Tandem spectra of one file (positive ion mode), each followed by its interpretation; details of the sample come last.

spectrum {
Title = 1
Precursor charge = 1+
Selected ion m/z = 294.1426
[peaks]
	70.0655 / 69 <C4H8N+>
	72.0811 / 26 <C4H10N+>
	83.0606 / 42 <C4H7N2+>
	84.0446 / 40 <C4H6NO+>
	84.0810 / 64 <C5H10N+>
	86.0966 / 45 <C5H12N+>
	112.0871 / 26 <C5H10N3+>
	120.0809 / 100
	130.0865 / 19
	162.0915 / 28 <C10H12NO+>
	166.0865 / 51 <C9H12NO2+>
	231.1128 / 31 <C13H15N2O2+ (loss of CH5NO2)>
	276.1345 / 51 <C14H18N3O3+ (loss of H2O)>
	277.1149 / 23
}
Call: Tentatively Gln-Phe, NC(=O)CCC(N)C(=O)NC(Cc1ccccc1)C(=O)O or a related isomer (C14H19N3O4, [M+H]+). Likely class: Carboxylic acids and derivatives. Retention time: 0.9 min.
Candidates for C14H19N3O4 [M+H]+, with the chance of each: Gln-Phe, NC(=O)CCC(N)C(=O)NC(Cc1ccccc1)C(=O)O, p=0.61; not listed, p=0.39

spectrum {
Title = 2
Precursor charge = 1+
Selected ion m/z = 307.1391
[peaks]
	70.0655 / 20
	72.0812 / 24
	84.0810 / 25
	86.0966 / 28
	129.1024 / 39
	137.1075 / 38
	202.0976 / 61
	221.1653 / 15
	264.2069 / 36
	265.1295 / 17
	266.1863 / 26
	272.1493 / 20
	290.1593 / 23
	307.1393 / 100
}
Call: Neutral losses: C2H2O to 265.1295. Low-mass fragments fit 137.1075 C8H13N2+, 86.0966 C5H12N+, 84.0810 C5H10N+, 72.0812 C4H10N+, 70.0655 C4H8N+. Commonly read as 86.0966 (leucine or isoleucine immonium), 84.0810 (lysine or pipecolate immonium), 70.0655 (proline immonium), though other structures fit. No formula scored well. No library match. Retention time: 0.9 min.

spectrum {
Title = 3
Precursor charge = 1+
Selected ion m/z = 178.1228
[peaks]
	58.0657 / 19 <C3H8N+ dimethyliminium>
	70.0655 / 2 <C4H8N+>
	73.0288 / 9
	84.0810 / 4 <C5H10N+ (loss of C6H6O)>
	91.0543 / 10 <C7H7+ (loss of C4H9NO)>
	105.0336 / 3 <C7H5O+ benzoyl>
	119.0493 / 43 <C8H7O+ from *CC(=O)c1ccccc1>
	120.0525 / 4
	120.0808 / 6
	128.9508 / 5
	135.9454 / 2
	146.9616 / 4
	149.0125 / 4
	178.1228 / 100 <precursor>
}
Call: Likely trimethyl(phenacyl)azanium, C[N+](C)(C)CC(=O)c1ccccc1 (C11H16NO, [M]+). Retention time: 1.0 min.
Candidates for C11H16NO [M]+, with the chance of each: trimethyl(phenacyl)azanium, C[N+](C)(C)CC(=O)c1ccccc1, p=0.75; not listed, p=0.25

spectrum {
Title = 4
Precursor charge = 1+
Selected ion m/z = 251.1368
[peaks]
	70.0655 / 100 <C4H8N+>
	72.0812 / 31 <C4H10N+>
	84.0810 / 41 <C5H10N+>
	86.0966 / 53 <C5H12N+>
	104.1071 / 38 <C5H14NO+>
	110.0714 / 13
	112.0758 / 82 <C6H10NO+>
	120.0809 / 76
	121.0845 / 10
	129.1024 / 13
	136.0760 / 11 <C8H10NO+>
	138.0527 / 16 <C5H9NNaO2+>
	154.0843 / 11 <C6H13NNaO2+ (loss of C5H7NO)>
	251.1383 / 49 <precursor>
}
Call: Ion C11H20N2NaO3+, likely [M+Na]+ of C11H20N2O3; structure open. Likely class: Carboxylic acids and derivatives. A better scan would help confirm this. Retention time: 1.0 min.

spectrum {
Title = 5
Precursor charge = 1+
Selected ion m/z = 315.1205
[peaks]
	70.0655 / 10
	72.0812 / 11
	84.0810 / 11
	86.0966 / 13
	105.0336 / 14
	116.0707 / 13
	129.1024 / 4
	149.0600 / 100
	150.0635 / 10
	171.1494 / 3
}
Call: Low-mass fragments fit 116.0707 C5H10NO2+, 86.0966 C5H12N+, 84.0810 C5H10N+, 72.0812 C4H10N+, 70.0655 C4H8N+. No formula scored well. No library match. Retention time: 1.0 min.

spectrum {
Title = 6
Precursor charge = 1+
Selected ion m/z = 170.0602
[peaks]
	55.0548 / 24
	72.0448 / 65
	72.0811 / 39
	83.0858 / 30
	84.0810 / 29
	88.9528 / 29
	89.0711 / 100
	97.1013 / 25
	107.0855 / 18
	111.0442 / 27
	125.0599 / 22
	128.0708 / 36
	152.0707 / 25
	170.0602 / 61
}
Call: Tentative composition C11H8NO+. This spectrum alone may not be enough to confirm it. Much of the strong signal is not assigned to this ion. Retention time: 1.0 min.

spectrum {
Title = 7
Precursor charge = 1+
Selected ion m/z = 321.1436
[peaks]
	70.0655 / 23 <C4H8N+>
	72.0811 / 64 <C4H10N+>
	74.0604 / 26 <C3H8NO+>
	84.0810 / 40 <C5H10N+>
	86.0966 / 49 <C5H12N+>
	116.0708 / 23 <C5H10NO2+>
	143.1180 / 83 <C7H15N2O+>
	150.0585 / 23
	161.0924 / 26 <C6H13N2O3+>
	171.1130 / 25 <C8H15N2O2+>
	189.0876 / 25 <C7H13N2O4+>
	285.1231 / 77 <C16H17N2O3+ (loss of 2 H2O)>
	303.1335 / 76 <C16H19N2O4+ (loss of H2O)>
	321.1447 / 100 <precursor>
}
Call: Tentative composition C16H21N2O5+. Retention time: 1.0 min.

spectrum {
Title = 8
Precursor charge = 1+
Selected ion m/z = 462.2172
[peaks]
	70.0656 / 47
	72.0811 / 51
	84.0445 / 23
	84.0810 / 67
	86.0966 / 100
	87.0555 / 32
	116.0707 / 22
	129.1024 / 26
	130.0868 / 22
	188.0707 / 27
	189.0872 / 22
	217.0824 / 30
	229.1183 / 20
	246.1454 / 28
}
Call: Low-mass fragments fit 116.0707 C5H10NO2+, 87.0555 C3H7N2O+, 86.0966 C5H12N+, 84.0810 C5H10N+, 84.0445 C4H6NO+, 72.0811 C4H10N+, 70.0656 C4H8N+. Commonly read as 86.0966 (leucine or isoleucine immonium), 84.0810 (lysine or pipecolate immonium), 84.0445 (glutamate or glutamine fragment), though other structures fit. No formula scored well. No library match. Retention time: 1.0 min.

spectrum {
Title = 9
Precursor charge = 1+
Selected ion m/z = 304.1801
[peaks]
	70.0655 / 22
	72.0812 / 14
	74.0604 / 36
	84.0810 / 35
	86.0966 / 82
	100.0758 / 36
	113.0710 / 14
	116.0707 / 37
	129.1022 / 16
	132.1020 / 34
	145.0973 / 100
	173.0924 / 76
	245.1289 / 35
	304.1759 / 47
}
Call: Low-mass fragments fit 116.0707 C5H10NO2+, 113.0710 C5H9N2O+, 86.0966 C5H12N+, 84.0810 C5H10N+, 74.0604 C3H8NO+, 72.0812 C4H10N+, 70.0655 C4H8N+. Commonly read as 86.0966 (leucine or isoleucine immonium), 84.0810 (lysine or pipecolate immonium), 70.0655 (proline immonium), though other structures fit. No formula scored well. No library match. Retention time: 1.0 min.

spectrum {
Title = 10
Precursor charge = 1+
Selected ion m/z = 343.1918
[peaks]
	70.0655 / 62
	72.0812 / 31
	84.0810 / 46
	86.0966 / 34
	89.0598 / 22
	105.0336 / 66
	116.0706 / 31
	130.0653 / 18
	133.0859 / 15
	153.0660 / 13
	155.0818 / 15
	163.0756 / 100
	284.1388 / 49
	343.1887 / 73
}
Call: Low-mass fragments fit 130.0653 C9H8N+, 116.0706 C5H10NO2+, 89.0598 C4H9O2+, 86.0966 C5H12N+, 84.0810 C5H10N+, 72.0812 C4H10N+, 70.0655 C4H8N+. Commonly read as 130.0653 (indole methylene), 89.0598 (polyethylene glycol unit), 86.0966 (leucine or isoleucine immonium), though other structures fit. No formula scored well. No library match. Retention time: 1.0 min.

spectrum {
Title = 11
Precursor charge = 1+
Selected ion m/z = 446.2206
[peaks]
	70.0654 / 45 <C4H8N+>
	72.0812 / 92 <C4H10N+>
	84.0446 / 30 <C4H6NO+>
	84.0810 / 56 <C5H10N+>
	86.0966 / 100 <C5H12N+>
	101.0711 / 31 <C4H9N2O+>
	116.0707 / 27 <C5H10NO2+>
	129.1024 / 22
	130.0869 / 21
	140.0686 / 22 <C5H8N4O+•>
	197.1281 / 21 <C10H17N2O2+>
	201.0874 / 21 <C8H13N2O4+>
	215.1393 / 24 <C10H19N2O3+>
	243.1335 / 25 <C11H19N2O4+>
}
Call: Ion C18H32N5O8+, likely [M+H]+ of C18H31N5O8; structure open. Retention time: 1.0 min.

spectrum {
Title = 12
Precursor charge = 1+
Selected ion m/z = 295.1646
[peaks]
	69.0702 / 6 <C5H9+>
	70.0655 / 11 <C4H8N+>
	72.0811 / 10 <C4H10N+>
	84.0810 / 14 <C5H10N+>
	86.0966 / 100 <C5H12N+>
	87.0999 / 6
	120.0809 / 17
	129.1024 / 7
	136.0758 / 4
	164.0934 / 35
	166.0865 / 7 <C9H12NO2+>
	182.0811 / 7 <C9H12NO3+>
	183.0739 / 13
	295.1652 / 8 <precursor>
}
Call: Likely H-Leu-Tyr-OH, CC(C)CC(N)C(=O)NC(Cc1ccc(O)cc1)C(=O)O or a close isomer (C15H22N2O4, [M+H]+). Likely class: Carboxylic acids and derivatives. Retention time: 1.0 min.
Candidates for C15H22N2O4 [M+H]+, with the chance of each: Ile-Tyr, CCC(C)C(N)C(=O)NC(Cc1ccc(O)cc1)C(=O)O, p=0.27; H-Leu-Tyr-OH, CC(C)CC(N)C(=O)NC(Cc1ccc(O)cc1)C(=O)O, p=0.11; not listed, p=0.62

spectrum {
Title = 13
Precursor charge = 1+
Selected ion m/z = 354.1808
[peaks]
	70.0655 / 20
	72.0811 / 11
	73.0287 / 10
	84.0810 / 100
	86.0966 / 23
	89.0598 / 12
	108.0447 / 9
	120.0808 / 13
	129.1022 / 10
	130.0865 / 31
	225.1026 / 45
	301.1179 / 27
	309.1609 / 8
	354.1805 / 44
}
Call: Formula candidates: C20H24N3O3+ (score 0.52, explains 90%). Top candidate: [M+H]+ of C20H23N3O3. If C20H24N3O3+: peaks explained: 309.1609 C19H21N2O2+, 225.1026 C14H13N2O+, 108.0447 C6H6NO+, 86.0966 C5H12N+, 84.0810 C5H10N+, 73.0287 C3H5O2+, 72.0811 C4H10N+, 70.0655 C4H8N+. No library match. Retention time: 1.0 min.

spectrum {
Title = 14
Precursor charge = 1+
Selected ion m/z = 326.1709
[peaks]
	70.0655 / 41 <C4H8N+>
	72.0810 / 12 <C4H10N+>
	84.0810 / 82 <C5H10N+>
	86.0966 / 28 <C5H12N+>
	89.0599 / 49 <C4H9O2+>
	116.0709 / 15 <C5H10NO2+>
	130.0864 / 28
	133.0860 / 28 <C6H13O3+>
	166.0616 / 16 <C7H8N3O2+>
	169.0585 / 19 <C5H10N2NaO3+>
	213.0850 / 59 <C7H14N2NaO4+>
	213.1232 / 17 <C10H17N2O3+>
	282.1428 / 18 <C11H21N3NaO4+ (loss of C2H4O)>
	326.1687 / 100 <precursor>
}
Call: Ion C13H25N3NaO5+, likely [M+Na]+ of C13H25N3O5; structure open. Retention time: 1.1 min.

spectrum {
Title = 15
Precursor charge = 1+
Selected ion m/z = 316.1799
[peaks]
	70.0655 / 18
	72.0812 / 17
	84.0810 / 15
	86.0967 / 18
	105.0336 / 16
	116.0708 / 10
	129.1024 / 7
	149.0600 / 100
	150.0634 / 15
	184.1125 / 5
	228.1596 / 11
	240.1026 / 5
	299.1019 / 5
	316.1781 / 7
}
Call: Low-mass fragments fit 116.0708 C5H10NO2+, 86.0967 C5H12N+, 84.0810 C5H10N+, 72.0812 C4H10N+, 70.0655 C4H8N+. Commonly read as 86.0967 (leucine or isoleucine immonium), 84.0810 (lysine or pipecolate immonium), 70.0655 (proline immonium), though other structures fit. No formula scored well. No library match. Retention time: 1.1 min.

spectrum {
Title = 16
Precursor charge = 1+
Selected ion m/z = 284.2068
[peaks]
	70.0656 / 37
	72.0812 / 15
	73.0288 / 9 <C3H5O2+>
	84.0810 / 47
	86.0966 / 23
	89.0599 / 100 <C4H9O2+>
	120.0809 / 12
	122.0713 / 15
	128.0707 / 16
	130.0865 / 11
	133.0860 / 55 <C6H13O3+>
	177.1128 / 11
	239.1499 / 49 <C10H23O6+ (loss of C2H7N)>
	266.1389 / 25
}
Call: Composition C12H30NO6+; not identified further. Likely class: Organooxygen compounds. A better scan would help confirm this. Retention time: 1.1 min.

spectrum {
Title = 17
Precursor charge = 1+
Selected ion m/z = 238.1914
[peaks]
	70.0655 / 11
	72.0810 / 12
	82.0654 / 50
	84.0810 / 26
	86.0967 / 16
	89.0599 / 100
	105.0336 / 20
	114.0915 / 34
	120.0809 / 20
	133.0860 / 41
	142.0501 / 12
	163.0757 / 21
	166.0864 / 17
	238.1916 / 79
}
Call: Tentative composition C13H24N3O+. Possibly formed in the source. Retention time: 1.1 min.

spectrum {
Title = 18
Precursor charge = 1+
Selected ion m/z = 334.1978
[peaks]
	70.0655 / 11 <C4H8N+>
	74.0604 / 50 <C3H8NO+>
	84.0446 / 10 <C4H6NO+>
	84.0810 / 14 <C5H10N+>
	86.0966 / 34 <C5H12N+>
	112.0759 / 19 <C6H10NO+>
	130.0865 / 100
	132.1021 / 20 <C6H14NO2+>
	157.0975 / 37 <C7H13N2O2+>
	175.1080 / 84 <C7H15N2O3+>
	185.0924 / 13 <C8H13N2O3+>
	203.1029 / 78 <C8H15N2O4+>
	233.1499 / 22 <C10H21N2O4+>
	272.1605 / 33 <C12H22N3O4+ (loss of C2H6O2)>
}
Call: Tentatively Thr-Thr-Leu, CC(C)CC(NC(=O)C(NC(=O)C(N)C(C)O)C(C)O)C(=O)O or a related isomer (C14H27N3O6, [M+H]+). Likely class: Polypeptides. Retention time: 1.1 min.
Candidates for C14H27N3O6 [M+H]+, with the chance of each: Thr-Thr-Leu, CC(C)CC(NC(=O)C(NC(=O)C(N)C(C)O)C(C)O)C(=O)O, p=0.15; Thr-Thr-Ile, CCC(C)C(NC(=O)C(NC(=O)C(N)C(C)O)C(C)O)C(=O)O, p=0.11; not listed, p=0.74

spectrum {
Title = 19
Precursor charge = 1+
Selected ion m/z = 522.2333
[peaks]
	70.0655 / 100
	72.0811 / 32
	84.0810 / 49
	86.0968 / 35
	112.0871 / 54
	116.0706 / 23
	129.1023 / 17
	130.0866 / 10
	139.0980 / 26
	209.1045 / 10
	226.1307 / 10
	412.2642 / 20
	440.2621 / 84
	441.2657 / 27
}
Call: Low-mass fragments fit 116.0706 C5H10NO2+, 86.0968 C5H12N+, 84.0810 C5H10N+, 72.0811 C4H10N+, 70.0655 C4H8N+. Commonly read as 86.0968 (leucine or isoleucine immonium), 84.0810 (lysine or pipecolate immonium), 70.0655 (proline immonium), though other structures fit. No formula scored well. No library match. Retention time: 1.1 min.

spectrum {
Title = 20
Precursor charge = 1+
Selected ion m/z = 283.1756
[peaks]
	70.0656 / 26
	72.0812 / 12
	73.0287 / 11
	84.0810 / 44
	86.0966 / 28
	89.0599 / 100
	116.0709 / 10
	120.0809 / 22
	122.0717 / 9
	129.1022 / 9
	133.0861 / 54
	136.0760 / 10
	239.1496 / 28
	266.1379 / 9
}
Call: Low-mass fragments fit 116.0709 C5H10NO2+, 89.0599 C4H9O2+, 86.0966 C5H12N+, 84.0810 C5H10N+, 73.0287 C3H5O2+, 72.0812 C4H10N+, 70.0656 C4H8N+. Commonly read as 89.0599 (polyethylene glycol unit), 86.0966 (leucine or isoleucine immonium), 84.0810 (lysine or pipecolate immonium), though other structures fit. Formula candidates: C13H23N4O3+ (score 0.14, explains 94%). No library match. Retention time: 1.1 min.

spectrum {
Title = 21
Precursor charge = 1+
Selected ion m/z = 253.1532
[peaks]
	70.0656 / 8 <C4H8N+>
	72.0812 / 11 <C4H10N+>
	84.0810 / 25 <C5H10N+>
	86.0967 / 13 <C5H12N+>
	87.0444 / 15 <C4H7O2+>
	104.1071 / 19 <C5H14NO+>
	105.0701 / 38 <C8H9+>
	120.0809 / 9
	129.1026 / 7
	134.0970 / 7 <C9H12N+>
	140.0684 / 11 <C5H11NNaO2+>
	154.0841 / 14 <C6H13NNaO2+ (loss of C5H9NO)>
	236.1285 / 93
	253.1526 / 100 <precursor>
}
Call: Ion C11H22N2NaO3+, likely [M+Na]+ of C11H22N2O3; structure open. Likely class: Carboxylic acids and derivatives. Retention time: 1.1 min.

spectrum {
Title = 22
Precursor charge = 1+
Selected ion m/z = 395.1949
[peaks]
	70.0656 / 19 <C4H8N+>
	72.0812 / 100 <C4H10N+>
	84.0811 / 42 <C5H10N+>
	86.0966 / 25 <C5H12N+>
	87.0555 / 8 <C3H7N2O+>
	116.0709 / 18 <C5H10NO2+>
	120.0809 / 20
	129.1022 / 14
	136.0755 / 12 <C8H10NO+>
	169.0975 / 13 <C8H13N2O2+>
	186.1241 / 22 <C8H16N3O2+>
	187.1086 / 21 <C8H15N2O3+>
	214.1191 / 19 <C9H16N3O3+>
	310.1846 / 9
}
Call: Tentative composition C18H27N4O6+. A better scan would help confirm this. Retention time: 1.2 min.
Candidates for C18H26N4O6 [M+H]+, with the chance of each: Asn-Val-Tyr, CC(C)C(NC(=O)C(N)CC(N)=O)C(=O)NC(Cc1ccc(O)cc1)C(=O)O, p=0.24; not listed, p=0.76

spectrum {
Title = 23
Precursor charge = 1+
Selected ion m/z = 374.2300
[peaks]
	70.0656 / 7 <C4H8N+>
	72.0812 / 12 <C4H10N+>
	84.0811 / 10 <C5H10N+>
	86.0967 / 100 <C5H12N+>
	116.0708 / 5 <C5H10NO2+>
	132.1021 / 6 <C6H14NO2+>
	143.1179 / 7 <C7H15N2O+>
	148.0607 / 6 <C5H10NO4+>
	159.0767 / 6 <C6H11N2O3+>
	187.0715 / 5 <C7H11N2O4+>
	189.1235 / 9 <C8H17N2O3+>
	199.1808 / 39 <C11H23N2O+>
	227.1759 / 13 <C12H23N2O2+>
	261.1452 / 6 <C11H21N2O5+>
}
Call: Ion C17H32N3O6+, likely [M+H]+ of C17H31N3O6; structure open. Retention time: 1.2 min.
Candidates for C17H31N3O6 [M+H]+, with the chance of each: Leu-Leu-Glu, CC(C)CC(N)C(=O)NC(CC(C)C)C(=O)NC(CCC(=O)O)C(=O)O, p=0.11; Ile-Leu-Glu, CCC(C)C(N)C(=O)NC(CC(C)C)C(=O)NC(CCC(=O)O)C(=O)O, p=0.06; Ile-Ile-Glu, CCC(C)C(N)C(=O)NC(C(=O)NC(CCC(=O)O)C(=O)O)C(C)CC, p=0.04; not listed, p=0.79

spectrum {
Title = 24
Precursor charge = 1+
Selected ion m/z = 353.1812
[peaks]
	70.0656 / 24 <C4H8N+>
	72.0812 / 58 <C4H10N+>
	84.0811 / 100 <C5H10N+>
	86.0967 / 43 <C5H12N+>
	110.0714 / 15 <C5H8N3+>
	116.0707 / 23 <C5H10NO2+>
	120.0810 / 55
	130.0866 / 33
	136.0761 / 23 <C8H10NO+>
	143.1183 / 43 <C7H15N2O+>
	171.1129 / 17 <C8H15N2O2+>
	225.1029 / 29
	240.0957 / 47 <C8H15N3NaO4+>
	353.1808 / 59 <precursor>
}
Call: Tentative composition C14H26N4NaO5+. This ion alone may not settle the call. Retention time: 1.2 min.

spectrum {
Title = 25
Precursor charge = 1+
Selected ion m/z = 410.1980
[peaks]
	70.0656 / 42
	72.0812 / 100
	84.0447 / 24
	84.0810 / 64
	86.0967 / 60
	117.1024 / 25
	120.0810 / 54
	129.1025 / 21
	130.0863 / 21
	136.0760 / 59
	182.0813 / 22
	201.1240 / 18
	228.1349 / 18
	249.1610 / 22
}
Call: Low-mass fragments fit 117.1024 C5H13N2O+, 86.0967 C5H12N+, 84.0810 C5H10N+, 84.0447 C4H6NO+, 72.0812 C4H10N+, 70.0656 C4H8N+. Commonly read as 86.0967 (leucine or isoleucine immonium), 84.0810 (lysine or pipecolate immonium), 84.0447 (glutamate or glutamine fragment), though other structures fit. No formula scored well. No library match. Retention time: 1.2 min.

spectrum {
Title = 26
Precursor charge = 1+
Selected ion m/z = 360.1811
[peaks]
	70.0656 / 25
	72.0813 / 17
	74.0604 / 11
	84.0811 / 30
	86.0967 / 47
	116.0709 / 26
	129.1024 / 22
	163.0758 / 25 <C10H11O2+>
	164.1074 / 32 <C10H14NO+>
	200.1284 / 100 <C10H18NO3+>
	218.1393 / 17 <C10H20NO4+>
	307.1649 / 76
	325.1762 / 44
	343.1880 / 18
}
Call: Tentative composition C20H26NO5+. A better scan would help confirm this. Retention time: 1.2 min.

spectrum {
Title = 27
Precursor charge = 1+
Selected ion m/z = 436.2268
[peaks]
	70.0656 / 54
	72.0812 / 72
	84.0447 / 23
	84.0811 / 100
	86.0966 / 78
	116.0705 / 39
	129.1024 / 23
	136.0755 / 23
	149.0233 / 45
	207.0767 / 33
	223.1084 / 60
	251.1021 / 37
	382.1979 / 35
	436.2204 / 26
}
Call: Low-mass fragments fit 116.0705 C5H10NO2+, 86.0966 C5H12N+, 84.0811 C5H10N+, 84.0447 C4H6NO+, 72.0812 C4H10N+, 70.0656 C4H8N+. Commonly read as 86.0966 (leucine or isoleucine immonium), 84.0811 (lysine or pipecolate immonium), 84.0447 (glutamate or glutamine fragment), though other structures fit. Formula candidates: C22H34N3O4S+ (score 0.14, explains 95%). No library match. Retention time: 1.3 min.

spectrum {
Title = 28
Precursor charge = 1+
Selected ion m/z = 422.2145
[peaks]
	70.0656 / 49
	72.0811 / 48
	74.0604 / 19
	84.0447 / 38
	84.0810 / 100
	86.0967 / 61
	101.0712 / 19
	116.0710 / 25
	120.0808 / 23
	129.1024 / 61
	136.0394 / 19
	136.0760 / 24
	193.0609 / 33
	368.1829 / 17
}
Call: Neutral losses: 3 H2O to 368.1829. Low-mass fragments fit 116.0710 C5H10NO2+, 101.0712 C4H9N2O+, 86.0967 C5H12N+, 84.0810 C5H10N+, 84.0447 C4H6NO+, 74.0604 C3H8NO+, 72.0811 C4H10N+, 70.0656 C4H8N+. Commonly read as 86.0967 (leucine or isoleucine immonium), 84.0810 (lysine or pipecolate immonium), 84.0447 (glutamate or glutamine fragment), though other structures fit. No formula scored well. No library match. Retention time: 1.3 min.

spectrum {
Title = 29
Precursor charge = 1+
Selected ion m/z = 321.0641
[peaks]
	70.0656 / 14 <C4H8N+>
	72.0812 / 13 <C4H10N+>
	84.0446 / 4
	84.0811 / 21 <C5H10N+>
	86.0967 / 15 <C5H12N+>
	110.0714 / 5 <C5H8N3+>
	116.0710 / 5 <C5H10NO2+>
	120.0809 / 5
	129.1026 / 4
	130.0866 / 5
	159.0282 / 100 <C5H4N4NaO+>
	160.0310 / 4
	321.0636 / 7 <precursor>
}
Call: Tentatively 5'-Methylthioinosine, CSCC1OC(n2cnc3c(=O)[nH]cnc32)C(O)C1O (C11H14N4O4S, [M+Na]+). Retention time: 1.3 min.
Candidates for C11H14N4O4S [M+Na]+, with the chance of each: 5'-Methylthioinosine, CSCC1OC(n2cnc3c(=O)[nH]cnc32)C(O)C1O, p=0.52; CC1(n2cnc3c(=O)[nH]cnc32)OC(CO)C(O)C1S, p=0.05; CSC1OC(Cn2cnc3c(=O)[nH]cnc32)C(O)C1O, p=0.04; not listed, p=0.39

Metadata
Species: Mus musculus
MS platform: Q Exactive
Preparation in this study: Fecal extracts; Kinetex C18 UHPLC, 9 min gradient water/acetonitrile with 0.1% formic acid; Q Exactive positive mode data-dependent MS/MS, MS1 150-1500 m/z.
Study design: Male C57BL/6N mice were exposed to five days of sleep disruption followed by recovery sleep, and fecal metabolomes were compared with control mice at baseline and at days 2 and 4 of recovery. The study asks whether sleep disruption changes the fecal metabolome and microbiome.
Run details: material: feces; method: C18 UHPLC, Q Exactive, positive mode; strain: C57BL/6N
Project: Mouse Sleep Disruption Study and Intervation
